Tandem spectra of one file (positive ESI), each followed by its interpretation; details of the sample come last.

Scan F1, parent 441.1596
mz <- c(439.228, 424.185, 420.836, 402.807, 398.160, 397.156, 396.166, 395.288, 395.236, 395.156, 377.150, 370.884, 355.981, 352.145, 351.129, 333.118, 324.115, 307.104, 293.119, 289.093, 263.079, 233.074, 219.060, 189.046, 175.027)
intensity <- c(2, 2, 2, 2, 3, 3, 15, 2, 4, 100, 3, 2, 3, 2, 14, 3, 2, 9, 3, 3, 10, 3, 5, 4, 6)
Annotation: Mass differences fit CH2O2 to 395.156. Ranked ion formulas (unconfirmed): C22H25N4O4S+, score 0.20. Elutes at 2.2 min.

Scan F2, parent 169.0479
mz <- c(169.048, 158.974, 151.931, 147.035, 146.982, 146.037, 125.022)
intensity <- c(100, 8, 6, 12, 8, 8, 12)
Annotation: Ion formula probably C8H9O4+. A better scan would help confirm this. Elutes at 2.1 min.

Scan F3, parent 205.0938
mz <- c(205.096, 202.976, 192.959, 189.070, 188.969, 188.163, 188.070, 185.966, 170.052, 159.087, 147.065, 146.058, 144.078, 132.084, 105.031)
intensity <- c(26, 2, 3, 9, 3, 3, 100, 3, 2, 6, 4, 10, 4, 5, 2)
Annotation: Ranked ion formulas (unconfirmed): C9H12F3N2+, score 0.21. Elutes at 1.1 min.

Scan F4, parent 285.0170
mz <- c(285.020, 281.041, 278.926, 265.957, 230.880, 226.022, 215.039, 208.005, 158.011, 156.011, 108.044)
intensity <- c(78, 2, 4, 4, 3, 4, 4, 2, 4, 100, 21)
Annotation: Likely formula C10H9ClN4O2S ([M+H]+, ion C10H10ClN4O2S+). Elutes at 2.7 min.

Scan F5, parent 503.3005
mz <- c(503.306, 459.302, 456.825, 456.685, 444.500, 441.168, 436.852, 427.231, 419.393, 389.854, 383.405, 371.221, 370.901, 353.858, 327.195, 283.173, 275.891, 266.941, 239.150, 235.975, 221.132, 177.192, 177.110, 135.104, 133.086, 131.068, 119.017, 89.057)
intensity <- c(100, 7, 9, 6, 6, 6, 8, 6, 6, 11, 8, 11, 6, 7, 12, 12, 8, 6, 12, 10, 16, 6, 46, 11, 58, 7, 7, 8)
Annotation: Composition C22H47O12+; not identified further. A better scan would help confirm this. Elutes at 2.8 min.

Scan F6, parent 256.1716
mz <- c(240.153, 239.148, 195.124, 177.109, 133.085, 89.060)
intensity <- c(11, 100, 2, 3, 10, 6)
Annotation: Ranked ion formulas (unconfirmed): C14H26NOS+, score 0.20. Elutes at 1.8 min.

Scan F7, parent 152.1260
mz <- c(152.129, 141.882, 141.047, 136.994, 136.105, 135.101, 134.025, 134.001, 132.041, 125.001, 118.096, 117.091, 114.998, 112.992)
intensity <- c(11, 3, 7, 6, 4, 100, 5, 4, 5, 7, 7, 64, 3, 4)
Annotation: Main product ions: 135.101 C6H15O3+, 117.091 C6H13O2+. Likely formula C6H14O3 ([M+NH4]+, ion C6H18NO3+). Likely class: Organooxygen compounds. Elutes at 0.9 min.
Ranked candidates for C6H14O3 [M+NH4]+: 1,1'-oxydi-2-propanol, CC(O)COCC(C)O 0.17; poly(propylene glycol) macromolecule, CC(O)COC(C)CO 0.12; 3-(3-hydroxypropoxy)propan-1-ol, OCCCOCCCO 0.07; not listed 0.64

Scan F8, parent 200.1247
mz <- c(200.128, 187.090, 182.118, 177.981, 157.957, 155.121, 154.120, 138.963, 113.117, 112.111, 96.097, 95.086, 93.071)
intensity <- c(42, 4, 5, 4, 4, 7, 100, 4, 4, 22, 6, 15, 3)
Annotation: Mass differences fit CH2O2 to 154.120. By mass alone: 95.086 C7H11+. Elutes at 2.1 min.

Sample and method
Organism: Homo sapiens
Acquired on: maXis
Run details: clinical group: healthy; extract: ethanol-water 1:1; method: C18 reverse phase, ESI positive, maXis; material: facial skin swab
Study: Shiseido skin samples
